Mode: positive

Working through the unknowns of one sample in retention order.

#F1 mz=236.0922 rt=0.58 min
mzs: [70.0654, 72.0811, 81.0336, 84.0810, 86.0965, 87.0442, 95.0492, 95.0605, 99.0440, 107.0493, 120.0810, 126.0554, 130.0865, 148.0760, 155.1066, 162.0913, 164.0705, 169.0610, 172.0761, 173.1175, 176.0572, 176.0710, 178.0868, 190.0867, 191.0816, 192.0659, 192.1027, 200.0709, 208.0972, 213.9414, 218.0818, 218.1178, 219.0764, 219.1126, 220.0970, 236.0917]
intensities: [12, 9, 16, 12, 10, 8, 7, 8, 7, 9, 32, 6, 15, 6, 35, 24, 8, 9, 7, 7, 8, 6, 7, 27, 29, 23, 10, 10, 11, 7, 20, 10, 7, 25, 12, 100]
ion: ["C4H8N+", "C4H10N+", "C5H5O+", "C5H10N+", null, "C4H7O2+", "C6H7O+", null, "C5H7O2+", "C7H7O+", "C8H10N+", "C6H8NO2+", null, "C9H10NO+", null, "C10H12NO+", "C9H10NO2+", null, "C11H10NO+", null, null, "C10H10NO2+", "C10H12NO2+", "C11H12NO2+", null, "C10H10NO3+", "C11H14NO2+", "C12H10NO2+", "C11H14NO3+", null, "C12H12NO3+", null, null, null, null, "C12H14NO4+ (precursor)"]
What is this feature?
Best ion formula, uncertain: C12H14NO4+. Confidence 0.55.

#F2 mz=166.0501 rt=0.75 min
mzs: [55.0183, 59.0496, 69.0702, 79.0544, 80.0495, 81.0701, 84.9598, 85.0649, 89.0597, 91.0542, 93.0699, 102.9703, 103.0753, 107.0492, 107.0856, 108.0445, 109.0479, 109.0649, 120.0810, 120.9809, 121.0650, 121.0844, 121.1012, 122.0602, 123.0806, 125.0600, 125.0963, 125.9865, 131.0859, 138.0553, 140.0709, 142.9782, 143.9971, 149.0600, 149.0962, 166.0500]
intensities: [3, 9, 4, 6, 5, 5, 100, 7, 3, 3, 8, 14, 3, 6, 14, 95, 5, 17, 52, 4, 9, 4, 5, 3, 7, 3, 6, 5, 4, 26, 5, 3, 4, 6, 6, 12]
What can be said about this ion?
C8H8NO3+; most likely C8H7NO3 as [M+H]+. No structure assigned. Much of the strong signal is not assigned to this ion.

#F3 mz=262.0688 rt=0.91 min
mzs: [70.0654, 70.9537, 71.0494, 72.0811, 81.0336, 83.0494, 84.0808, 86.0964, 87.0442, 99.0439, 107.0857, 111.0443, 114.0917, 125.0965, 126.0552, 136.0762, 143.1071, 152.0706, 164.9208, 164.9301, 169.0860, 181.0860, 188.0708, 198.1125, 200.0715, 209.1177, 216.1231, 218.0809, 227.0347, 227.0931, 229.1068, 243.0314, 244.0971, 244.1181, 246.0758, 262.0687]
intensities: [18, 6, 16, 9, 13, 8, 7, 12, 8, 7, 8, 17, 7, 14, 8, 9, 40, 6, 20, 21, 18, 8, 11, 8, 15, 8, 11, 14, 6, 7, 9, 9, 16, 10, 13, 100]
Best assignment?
The ion is C11H13NNaO5+. This ion alone may not settle the call.

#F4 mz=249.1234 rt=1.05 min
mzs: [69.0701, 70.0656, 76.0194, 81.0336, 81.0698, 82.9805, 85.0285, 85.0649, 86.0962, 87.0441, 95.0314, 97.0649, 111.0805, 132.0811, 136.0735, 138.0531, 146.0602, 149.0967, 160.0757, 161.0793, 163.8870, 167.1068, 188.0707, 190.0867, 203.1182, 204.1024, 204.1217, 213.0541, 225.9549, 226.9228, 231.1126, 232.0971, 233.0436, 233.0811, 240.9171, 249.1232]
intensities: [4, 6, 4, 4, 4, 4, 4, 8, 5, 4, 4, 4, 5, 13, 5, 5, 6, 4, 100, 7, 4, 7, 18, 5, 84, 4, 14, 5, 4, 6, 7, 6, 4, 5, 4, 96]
ion: ["C5H9+", "C4H8N+", null, "C5H5O+", null, null, "C4H5O2+", "C5H9O+", "C5H12N+", "C4H7O2+", null, "C6H9O+", "C7H11O+", "C9H10N+", null, null, "C9H8NO+", null, "C10H10NO+", null, null, "C10H15O2+", "C11H10NO2+", "C11H12NO2+", "C12H15N2O+", "C12H14NO2+", null, null, null, null, "C13H15N2O2+", "C13H14NO3+", null, null, null, "C13H17N2O3+ (precursor)"]
Best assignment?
Tentatively CC(NCCc1c[nH]c2ccc(O)cc12)C(=O)O (C13H16N2O3, [M+H]+). Confidence 0.57.
Ranked candidates for C13H16N2O3 [M+H]+: CC(NCCc1c[nH]c2ccc(O)cc12)C(=O)O (57%); CC(O)C(=O)NCCc1c[nH]c2ccc(O)cc12 (in silico) (5%); not listed (38%)

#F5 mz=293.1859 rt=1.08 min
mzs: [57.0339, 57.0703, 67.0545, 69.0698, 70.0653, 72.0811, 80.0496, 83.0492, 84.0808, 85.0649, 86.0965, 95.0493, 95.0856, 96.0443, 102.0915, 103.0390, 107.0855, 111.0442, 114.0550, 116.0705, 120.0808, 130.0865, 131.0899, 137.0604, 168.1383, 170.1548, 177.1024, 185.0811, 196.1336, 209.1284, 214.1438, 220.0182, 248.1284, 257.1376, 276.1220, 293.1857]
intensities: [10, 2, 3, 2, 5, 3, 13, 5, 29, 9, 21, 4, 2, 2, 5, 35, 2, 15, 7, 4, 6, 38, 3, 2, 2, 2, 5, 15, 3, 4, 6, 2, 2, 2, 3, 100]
ion: ["C3H5O+", "C4H9+", "C5H7+", "C5H9+", "C4H8N+", "C4H10N+", "C5H6N+", "C5H7O+", "C5H10N+", "C5H9O+", "C5H12N+", "C6H7O+", "C7H11+", "C5H6NO+", "C5H12NO+", "C4H7O3+", "C8H11+", "C6H7O2+", "C5H8NO2+", "C5H10NO2+", "C8H10N+", "C6H12NO2+", null, "C8H9O2+", "C10H18NO+", "C10H20NO+", "C10H13N2O+", null, "C11H18NO2+", "C11H17N2O2+", "C11H20NO3+", null, "C14H18NO3+", null, null, "C16H25N2O3+ (precursor)"]
What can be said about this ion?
Best ion formula, uncertain: C16H25N2O3+. Confidence 0.81.

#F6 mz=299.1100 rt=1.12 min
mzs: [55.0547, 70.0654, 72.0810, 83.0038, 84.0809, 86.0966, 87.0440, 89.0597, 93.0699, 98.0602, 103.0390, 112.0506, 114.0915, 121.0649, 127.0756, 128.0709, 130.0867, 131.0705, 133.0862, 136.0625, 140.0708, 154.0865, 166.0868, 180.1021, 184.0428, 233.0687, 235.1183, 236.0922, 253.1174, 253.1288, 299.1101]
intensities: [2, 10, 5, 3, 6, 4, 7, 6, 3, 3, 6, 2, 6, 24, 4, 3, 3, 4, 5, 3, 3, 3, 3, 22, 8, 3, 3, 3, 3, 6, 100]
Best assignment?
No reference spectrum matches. Formula: undetermined. Low-mass fragments fit 154.0865 C8H12NO2+, 140.0708 C7H10NO2+, 133.0862 C6H13O3+, 131.0705 C6H11O3+, 130.0867 C6H12NO2+, 128.0709 C6H10NO2+, 127.0756 C7H11O2+, 121.0649 C8H9O+, 114.0915 C6H12NO+, 112.0506 C4H6N3O+, 103.0390 C4H7O3+, 98.0602 C5H8NO+, 93.0699 C7H9+, 89.0597 C4H9O2+, 87.0440 C4H7O2+, 86.0966 C5H12N+, 84.0809 C5H10N+, 72.0810 C4H10N+, 70.0654 C4H8N+, 55.0547 C4H7+.

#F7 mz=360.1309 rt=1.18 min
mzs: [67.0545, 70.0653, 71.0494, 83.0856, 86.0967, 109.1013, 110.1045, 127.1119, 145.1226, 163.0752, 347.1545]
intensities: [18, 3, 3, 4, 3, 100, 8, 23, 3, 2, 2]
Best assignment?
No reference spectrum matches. Formula: undetermined. Low-mass fragments fit 127.1119 C8H15O+, 109.1013 C8H13+, 67.0545 C5H7+.

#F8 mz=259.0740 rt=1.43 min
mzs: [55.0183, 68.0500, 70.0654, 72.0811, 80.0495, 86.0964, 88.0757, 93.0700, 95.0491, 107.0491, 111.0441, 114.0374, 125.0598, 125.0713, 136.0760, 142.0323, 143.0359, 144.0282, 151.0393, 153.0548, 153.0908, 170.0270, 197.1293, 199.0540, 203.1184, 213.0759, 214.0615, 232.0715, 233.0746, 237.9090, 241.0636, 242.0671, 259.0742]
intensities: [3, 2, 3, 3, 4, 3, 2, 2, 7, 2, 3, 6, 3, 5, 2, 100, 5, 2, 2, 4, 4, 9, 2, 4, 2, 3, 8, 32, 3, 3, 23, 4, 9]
ion: [null, null, null, null, null, null, null, null, "C6H7O+", null, null, "C5H8NS+", null, "C6H9N2O+", null, "C6H8NOS+", null, null, null, "C8H9O3+", "C9H13O2+", "C7H8NO2S+", null, "C8H11N2O2S+", null, null, null, null, null, null, "C10H13N2O3S+", null, "C10H15N2O4S+ (precursor)"]
Best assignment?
C10H15N2O4S+; most likely C10H14N2O4S as [M+H]+. No structure assigned. Confidence 0.80.

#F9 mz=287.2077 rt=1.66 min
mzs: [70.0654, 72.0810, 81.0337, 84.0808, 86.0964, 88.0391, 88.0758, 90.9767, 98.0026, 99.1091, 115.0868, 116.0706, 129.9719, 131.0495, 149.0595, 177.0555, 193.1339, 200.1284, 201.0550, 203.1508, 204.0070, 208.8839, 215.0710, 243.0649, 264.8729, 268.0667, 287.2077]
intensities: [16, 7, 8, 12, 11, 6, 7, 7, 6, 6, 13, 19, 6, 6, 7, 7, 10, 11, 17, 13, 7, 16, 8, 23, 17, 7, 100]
ion: ["C4H8N+", "C4H10N+", "C5H5O+", "C5H10N+", "C5H12N+", "C3H6NO2+", "C4H10NO+", null, null, null, "C5H11N2O+", "C5H10NO2+", null, "C9H7O+", "C9H9O2+", null, "C11H17N2O+", "C10H18NO3+", null, "C8H19N4O2+", null, null, null, null, null, null, "C13H27N4O3+ (precursor)"]
Which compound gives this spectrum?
Best ion formula, uncertain: C13H27N4O3+. This spectrum alone may not be enough to confirm it. Confidence 0.53.

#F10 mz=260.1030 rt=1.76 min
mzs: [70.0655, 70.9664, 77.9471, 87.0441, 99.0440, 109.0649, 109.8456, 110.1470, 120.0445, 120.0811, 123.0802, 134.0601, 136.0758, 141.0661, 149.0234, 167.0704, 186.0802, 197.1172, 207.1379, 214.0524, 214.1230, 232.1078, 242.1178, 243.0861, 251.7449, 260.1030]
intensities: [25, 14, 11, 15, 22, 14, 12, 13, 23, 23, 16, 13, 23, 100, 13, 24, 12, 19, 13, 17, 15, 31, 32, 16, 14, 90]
ion: ["C4H8N+", null, null, "C4H7O2+", "C5H7O2+", "C7H9O+", null, null, "C7H6NO+", "C8H10N+", "C8H11O+", "C8H8NO+", "C8H10NO+", "C6H9N2O2+", "C8H5O3+", "C9H11O3+", null, null, null, null, null, "C12H14N3O2+", null, null, null, "C13H14N3O3+ (precursor)"]
Identity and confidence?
C13H14N3O3+; most likely C13H13N3O3 as [M+H]+. No structure assigned. Confidence 0.86.
Ranked candidates for C13H13N3O3 [M+H]+: Bemoradan, CC1CC(=O)NN=C1c1ccc2c(c1)OCC(=O)N2 (34%); not listed (66%)

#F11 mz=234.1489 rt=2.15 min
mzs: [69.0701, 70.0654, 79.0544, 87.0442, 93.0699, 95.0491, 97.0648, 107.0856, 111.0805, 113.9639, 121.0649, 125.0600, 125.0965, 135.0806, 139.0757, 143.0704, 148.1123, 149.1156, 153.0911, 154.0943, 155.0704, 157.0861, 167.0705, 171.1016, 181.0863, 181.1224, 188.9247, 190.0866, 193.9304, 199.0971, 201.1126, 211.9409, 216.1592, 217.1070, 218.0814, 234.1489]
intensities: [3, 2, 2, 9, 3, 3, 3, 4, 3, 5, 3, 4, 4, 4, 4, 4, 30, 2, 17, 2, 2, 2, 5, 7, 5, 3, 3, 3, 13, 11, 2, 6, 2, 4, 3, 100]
ion: ["C5H9+", "C4H8N+", "C6H7+", "C4H7O2+", "C7H9+", "C6H7O+", "C6H9O+", "C8H11+", "C7H11O+", null, "C8H9O+", "C7H9O2+", "C8H13O+", "C9H11O+", "C8H11O2+", null, "C10H14N+", null, "C9H13O2+", null, null, null, null, null, null, "C11H17O2+", null, "C11H12NO2+", null, null, null, null, null, null, null, "C14H20NO2+ (precursor)"]
What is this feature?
Best ion formula, uncertain: C14H20NO2+. Confidence 0.88.

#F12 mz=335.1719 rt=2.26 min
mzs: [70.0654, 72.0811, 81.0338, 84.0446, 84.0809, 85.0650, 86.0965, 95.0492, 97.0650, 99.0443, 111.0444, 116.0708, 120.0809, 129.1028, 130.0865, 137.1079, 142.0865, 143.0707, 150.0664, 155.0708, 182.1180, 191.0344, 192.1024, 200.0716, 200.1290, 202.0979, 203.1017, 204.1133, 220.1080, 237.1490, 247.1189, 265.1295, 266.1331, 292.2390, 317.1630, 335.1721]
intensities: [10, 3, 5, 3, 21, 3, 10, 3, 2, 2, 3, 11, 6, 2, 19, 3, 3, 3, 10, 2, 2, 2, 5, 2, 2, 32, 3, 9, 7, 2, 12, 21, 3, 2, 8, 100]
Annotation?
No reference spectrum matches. Ranked ion formulas (unconfirmed): C16H23N4O4+ (score 0.80, explains 95%). The first would be C16H22N4O4 as [M+H]+. Assuming C16H23N4O4+: fragments: 265.1295 C12H17N4O3+, 247.1189 C12H15N4O2+, 237.1490 C14H21O3+, 220.1080 C11H14N3O2+, 204.1133 C11H14N3O+, 202.0979 C11H12N3O+, 200.1290 C10H18NO3+, 200.0716 C12H10NO2+, 192.1024 C11H14NO2+, 191.0344 C10H7O4+, 182.1180 C10H16NO2+, 155.0708 C8H11O3+, 150.0664 C7H8N3O+, 143.0707 C7H11O3+, 142.0865 C7H12NO2+, 137.1079 C8H13N2+, 130.0865 C6H12NO2+, 129.1028 C6H13N2O+, 120.0809 C8H10N+, 116.0708 C5H10NO2+, 111.0444 C6H7O2+, 99.0443 C5H7O2+, 97.0650 C6H9O+, 95.0492 C6H7O+, 86.0965 C5H12N+, 85.0650 C5H9O+, 84.0809 C5H10N+, 84.0446 C4H6NO+, 81.0338 C5H5O+, 72.0811 C4H10N+, 70.0654 C4H8N+.

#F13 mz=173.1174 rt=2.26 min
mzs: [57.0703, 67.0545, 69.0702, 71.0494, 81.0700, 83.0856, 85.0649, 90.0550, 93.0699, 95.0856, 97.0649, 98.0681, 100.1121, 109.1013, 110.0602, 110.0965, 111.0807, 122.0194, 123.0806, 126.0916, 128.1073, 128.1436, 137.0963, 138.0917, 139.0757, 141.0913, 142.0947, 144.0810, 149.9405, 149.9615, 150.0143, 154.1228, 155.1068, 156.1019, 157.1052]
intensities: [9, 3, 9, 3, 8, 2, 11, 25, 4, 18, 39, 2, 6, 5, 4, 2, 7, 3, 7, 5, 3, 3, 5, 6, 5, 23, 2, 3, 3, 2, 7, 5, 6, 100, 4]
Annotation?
C9H17O3+; most likely C9H16O3 as [M+H]+. No structure assigned. Much of the strong signal is not assigned to this ion.

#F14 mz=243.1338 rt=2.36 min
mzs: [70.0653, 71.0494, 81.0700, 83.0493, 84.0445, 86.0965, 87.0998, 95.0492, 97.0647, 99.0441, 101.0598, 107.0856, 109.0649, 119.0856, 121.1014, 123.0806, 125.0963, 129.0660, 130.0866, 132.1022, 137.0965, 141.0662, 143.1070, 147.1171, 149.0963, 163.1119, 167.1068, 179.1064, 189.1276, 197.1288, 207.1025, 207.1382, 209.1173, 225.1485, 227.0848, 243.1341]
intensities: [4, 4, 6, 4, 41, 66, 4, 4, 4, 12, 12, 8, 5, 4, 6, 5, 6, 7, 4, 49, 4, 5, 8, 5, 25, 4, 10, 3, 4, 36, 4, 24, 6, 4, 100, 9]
ion: ["C4H8N+", "C4H7O+", "C6H9+", null, "C4H6NO+", "C5H12N+", null, "C6H7O+", null, "C5H7O2+", "C5H9O2+", "C8H11+", "C7H9O+", "C9H11+", "C9H13+", "C8H11O+", "C8H13O+", "C5H9N2O2+", "C6H12NO2+", "C6H14NO2+", null, "C6H9N2O2+", "C8H15O2+", null, "C10H13O+", null, "C10H15O2+", null, null, "C10H17N2O2+", null, null, null, null, null, "C11H19N2O4+ (precursor)"]
What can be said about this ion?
C11H19N2O4+; most likely C11H18N2O4 as [M+H]+. No structure assigned. Class: Carboxylic acids and derivatives. Confidence 0.89.
Ranked candidates for C11H18N2O4 [M+H]+: Pyroglutamylleucine, CC(C)CC(NC(=O)C1CCC(=O)N1)C(=O)O (13%); CC(C)CC1NC(=O)C(CCC(=O)O)NC1=O (3%); not listed (84%)

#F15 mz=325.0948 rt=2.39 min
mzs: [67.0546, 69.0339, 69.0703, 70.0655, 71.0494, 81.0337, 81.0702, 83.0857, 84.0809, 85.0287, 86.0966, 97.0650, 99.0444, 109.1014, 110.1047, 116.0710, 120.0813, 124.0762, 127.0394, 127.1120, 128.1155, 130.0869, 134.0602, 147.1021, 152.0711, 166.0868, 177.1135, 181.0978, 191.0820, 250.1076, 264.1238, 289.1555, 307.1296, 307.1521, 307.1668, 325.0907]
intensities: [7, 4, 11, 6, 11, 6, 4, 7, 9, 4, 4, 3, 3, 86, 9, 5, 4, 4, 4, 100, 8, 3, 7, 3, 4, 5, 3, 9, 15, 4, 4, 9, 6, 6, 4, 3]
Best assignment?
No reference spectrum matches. Ranked ion formulas (unconfirmed): C15H18ClN2O4+ (score 0.31, explains 81%). Low-mass fragments fit 127.1120 C8H15O+, 116.0710 C5H10NO2+, 109.1014 C8H13+, 84.0809 C5H10N+, 83.0857 C6H11+, 81.0337 C5H5O+, 71.0494 C4H7O+, 70.0655 C4H8N+, 69.0703 C5H9+, 67.0546 C5H7+.

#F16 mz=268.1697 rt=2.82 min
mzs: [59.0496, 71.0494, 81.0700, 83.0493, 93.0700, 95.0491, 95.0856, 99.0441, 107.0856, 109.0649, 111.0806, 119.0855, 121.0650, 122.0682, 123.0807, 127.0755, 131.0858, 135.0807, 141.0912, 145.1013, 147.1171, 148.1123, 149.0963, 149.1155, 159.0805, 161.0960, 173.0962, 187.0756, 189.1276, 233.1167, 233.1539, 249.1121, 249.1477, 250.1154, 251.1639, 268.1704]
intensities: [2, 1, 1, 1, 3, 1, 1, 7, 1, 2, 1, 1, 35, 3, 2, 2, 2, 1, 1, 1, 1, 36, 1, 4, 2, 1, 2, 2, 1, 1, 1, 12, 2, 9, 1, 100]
ion: ["C3H7O+", null, null, null, "C7H9+", null, null, null, null, "C7H9O+", null, null, "C8H9O+", null, "C8H11O+", null, "C10H11+", null, null, null, null, "C10H14N+", null, null, "C11H11O+", null, "C12H13O+", null, null, null, null, null, null, null, null, "C18H22NO+ (precursor)"]
Identity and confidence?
C18H22NO+; most likely C18H21NO as [M+H]+. No structure assigned. Confidence 0.79.
